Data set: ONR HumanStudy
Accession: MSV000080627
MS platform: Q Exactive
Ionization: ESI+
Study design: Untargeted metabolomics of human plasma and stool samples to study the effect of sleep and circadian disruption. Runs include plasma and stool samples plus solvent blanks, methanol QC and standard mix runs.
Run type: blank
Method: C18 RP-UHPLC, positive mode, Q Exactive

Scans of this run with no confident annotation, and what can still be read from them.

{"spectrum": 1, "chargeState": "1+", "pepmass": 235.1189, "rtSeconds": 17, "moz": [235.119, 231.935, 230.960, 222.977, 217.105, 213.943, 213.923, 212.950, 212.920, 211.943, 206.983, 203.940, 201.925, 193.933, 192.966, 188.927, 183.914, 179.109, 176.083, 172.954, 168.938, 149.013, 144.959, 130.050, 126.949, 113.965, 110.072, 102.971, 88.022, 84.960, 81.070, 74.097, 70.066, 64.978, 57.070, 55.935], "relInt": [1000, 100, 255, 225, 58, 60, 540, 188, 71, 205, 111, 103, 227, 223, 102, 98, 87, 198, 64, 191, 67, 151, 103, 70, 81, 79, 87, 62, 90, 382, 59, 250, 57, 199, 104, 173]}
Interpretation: Ion formula probably C11H15N4O2+. This spectrum alone may not be enough to confirm it. Much of the strong signal is not assigned to this ion.

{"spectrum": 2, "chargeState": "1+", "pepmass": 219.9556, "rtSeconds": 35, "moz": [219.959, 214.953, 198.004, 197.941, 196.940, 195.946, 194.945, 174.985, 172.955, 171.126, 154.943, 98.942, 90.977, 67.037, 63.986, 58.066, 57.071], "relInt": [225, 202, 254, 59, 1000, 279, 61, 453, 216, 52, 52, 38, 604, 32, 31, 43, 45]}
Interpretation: Reads as inorganic or metal-containing ion.

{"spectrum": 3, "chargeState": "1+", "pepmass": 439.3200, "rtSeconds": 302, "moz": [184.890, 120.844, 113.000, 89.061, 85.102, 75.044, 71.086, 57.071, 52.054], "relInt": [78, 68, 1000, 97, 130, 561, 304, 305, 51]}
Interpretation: [M+H]+ of C22H47O6P; a weak lead is mLPA(O-18:0), CCCCCCCCCCCCCCCCCCOCC(O)COP(=O)(O)OC or something close to it. Class: Glycerophospholipids.
Possible structures for C22H47O6P [M+H]+ (probability): mLPA(O-18:0), CCCCCCCCCCCCCCCCCCOCC(O)COP(=O)(O)OC 0.68; none of these 0.32
Fragment ions: 113.000 CH6O4P+; 85.102 C6H13+; 75.044 C3H7O2+; 71.086 C5H11+; 57.071 C4H9+

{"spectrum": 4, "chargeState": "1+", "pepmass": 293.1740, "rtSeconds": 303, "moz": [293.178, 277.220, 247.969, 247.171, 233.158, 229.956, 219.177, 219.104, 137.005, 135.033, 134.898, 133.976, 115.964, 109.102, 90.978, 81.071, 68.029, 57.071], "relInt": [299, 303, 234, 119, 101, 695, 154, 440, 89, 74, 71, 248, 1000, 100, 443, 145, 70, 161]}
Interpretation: Unknown.

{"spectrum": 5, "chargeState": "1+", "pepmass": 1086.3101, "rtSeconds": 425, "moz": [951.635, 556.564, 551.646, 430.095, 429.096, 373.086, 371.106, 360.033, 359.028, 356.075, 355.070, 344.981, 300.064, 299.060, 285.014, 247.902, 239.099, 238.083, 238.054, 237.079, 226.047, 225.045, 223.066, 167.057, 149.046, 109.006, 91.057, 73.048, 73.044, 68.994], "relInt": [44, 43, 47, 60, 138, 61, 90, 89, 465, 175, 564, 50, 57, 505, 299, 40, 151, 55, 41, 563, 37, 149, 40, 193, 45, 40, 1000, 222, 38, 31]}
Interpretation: Reads as siloxane background ion. This scan alone may not settle the call.

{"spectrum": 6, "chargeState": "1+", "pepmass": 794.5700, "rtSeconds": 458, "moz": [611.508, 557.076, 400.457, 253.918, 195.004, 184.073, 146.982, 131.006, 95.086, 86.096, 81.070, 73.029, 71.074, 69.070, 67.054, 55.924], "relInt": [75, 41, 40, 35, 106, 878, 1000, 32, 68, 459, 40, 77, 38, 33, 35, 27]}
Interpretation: Ion formula C45H81NO8P+; adduct and structure open. Class: Glycerophospholipids.
Fragment ions: 195.004 C5H8O6P+; 184.073 C5H15NO4P+; 95.086 C7H11+; 86.096 C5H12N+; 73.029 C3H5O2+
